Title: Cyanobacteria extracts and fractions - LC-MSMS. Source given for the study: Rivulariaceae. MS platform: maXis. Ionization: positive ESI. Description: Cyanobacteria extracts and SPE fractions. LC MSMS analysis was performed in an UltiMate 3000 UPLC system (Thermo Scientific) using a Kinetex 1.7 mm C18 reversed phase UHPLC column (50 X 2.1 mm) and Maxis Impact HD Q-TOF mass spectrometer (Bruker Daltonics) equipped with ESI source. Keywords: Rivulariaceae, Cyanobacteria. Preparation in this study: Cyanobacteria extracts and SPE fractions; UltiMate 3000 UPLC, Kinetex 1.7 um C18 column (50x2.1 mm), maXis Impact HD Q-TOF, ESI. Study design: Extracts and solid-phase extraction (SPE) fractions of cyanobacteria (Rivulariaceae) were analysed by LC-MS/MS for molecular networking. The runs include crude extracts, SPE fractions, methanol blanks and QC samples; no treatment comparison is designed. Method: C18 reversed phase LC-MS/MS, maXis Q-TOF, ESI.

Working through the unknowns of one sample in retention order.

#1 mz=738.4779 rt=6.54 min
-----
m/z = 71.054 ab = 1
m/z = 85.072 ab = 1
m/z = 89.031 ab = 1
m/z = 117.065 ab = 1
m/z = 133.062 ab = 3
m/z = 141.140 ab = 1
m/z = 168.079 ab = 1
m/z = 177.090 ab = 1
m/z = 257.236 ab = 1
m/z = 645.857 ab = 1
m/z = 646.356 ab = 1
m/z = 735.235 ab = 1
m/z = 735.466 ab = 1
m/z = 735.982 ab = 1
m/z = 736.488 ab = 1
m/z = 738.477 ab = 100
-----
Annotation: No confident match or formula.

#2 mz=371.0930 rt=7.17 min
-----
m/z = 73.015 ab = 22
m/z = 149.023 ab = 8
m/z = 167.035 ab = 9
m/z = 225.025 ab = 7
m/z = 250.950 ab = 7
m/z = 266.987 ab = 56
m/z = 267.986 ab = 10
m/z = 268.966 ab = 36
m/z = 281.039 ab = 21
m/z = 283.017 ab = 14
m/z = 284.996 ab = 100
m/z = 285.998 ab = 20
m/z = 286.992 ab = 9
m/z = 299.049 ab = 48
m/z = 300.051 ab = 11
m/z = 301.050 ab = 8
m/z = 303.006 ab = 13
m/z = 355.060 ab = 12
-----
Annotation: Probably not a sample metabolite as such: iron adduct ion, FeC14H23N2O6+. A better scan would help confirm this.

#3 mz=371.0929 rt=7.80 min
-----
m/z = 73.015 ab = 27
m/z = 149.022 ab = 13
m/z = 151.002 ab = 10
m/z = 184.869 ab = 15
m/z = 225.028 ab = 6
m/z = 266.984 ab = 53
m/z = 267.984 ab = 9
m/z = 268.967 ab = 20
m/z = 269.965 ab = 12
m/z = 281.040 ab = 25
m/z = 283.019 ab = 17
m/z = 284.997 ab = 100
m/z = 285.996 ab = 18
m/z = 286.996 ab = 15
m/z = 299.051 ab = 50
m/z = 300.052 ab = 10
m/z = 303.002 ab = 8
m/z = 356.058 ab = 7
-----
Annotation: Probably not a sample metabolite as such: iron adduct ion, FeC14H23N2O6+. A better scan would help confirm this.

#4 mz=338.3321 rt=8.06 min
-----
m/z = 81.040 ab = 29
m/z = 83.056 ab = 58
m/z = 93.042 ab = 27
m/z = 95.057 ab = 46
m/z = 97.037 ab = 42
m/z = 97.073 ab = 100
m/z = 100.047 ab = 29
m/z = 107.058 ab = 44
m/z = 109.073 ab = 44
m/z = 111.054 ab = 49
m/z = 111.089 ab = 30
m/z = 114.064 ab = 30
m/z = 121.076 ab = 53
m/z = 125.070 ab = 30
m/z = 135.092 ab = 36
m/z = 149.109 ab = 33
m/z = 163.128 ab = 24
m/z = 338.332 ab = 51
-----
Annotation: No confident match or formula.

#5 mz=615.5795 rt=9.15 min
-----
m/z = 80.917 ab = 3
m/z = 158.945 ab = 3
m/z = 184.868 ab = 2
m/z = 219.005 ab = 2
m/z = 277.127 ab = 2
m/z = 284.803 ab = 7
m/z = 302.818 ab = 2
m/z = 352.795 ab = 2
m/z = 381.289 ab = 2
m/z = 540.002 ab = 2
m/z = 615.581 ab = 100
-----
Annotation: Likely inorganic or metal-containing ion. A better scan would help confirm this.

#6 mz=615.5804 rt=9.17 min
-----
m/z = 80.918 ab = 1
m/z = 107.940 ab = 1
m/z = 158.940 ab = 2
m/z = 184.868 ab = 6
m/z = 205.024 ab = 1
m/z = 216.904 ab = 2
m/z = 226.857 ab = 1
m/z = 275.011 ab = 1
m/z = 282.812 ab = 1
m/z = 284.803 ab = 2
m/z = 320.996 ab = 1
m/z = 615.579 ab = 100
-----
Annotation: Likely inorganic or metal-containing ion. A better scan would help confirm this.

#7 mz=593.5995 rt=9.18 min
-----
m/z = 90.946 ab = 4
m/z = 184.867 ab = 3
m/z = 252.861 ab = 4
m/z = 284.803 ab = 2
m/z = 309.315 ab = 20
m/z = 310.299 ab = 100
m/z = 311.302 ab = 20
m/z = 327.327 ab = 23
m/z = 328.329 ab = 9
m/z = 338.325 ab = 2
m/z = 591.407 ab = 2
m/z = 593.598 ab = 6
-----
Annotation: Formula candidates: C38H77N2O2+ (47% of fragment height).

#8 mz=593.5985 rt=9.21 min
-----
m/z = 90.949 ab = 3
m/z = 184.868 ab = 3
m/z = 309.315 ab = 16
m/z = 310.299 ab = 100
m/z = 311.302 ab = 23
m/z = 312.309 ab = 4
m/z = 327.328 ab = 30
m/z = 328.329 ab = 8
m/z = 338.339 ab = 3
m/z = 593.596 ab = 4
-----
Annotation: Formula candidates: C38H77N2O2+ (49% of fragment height).
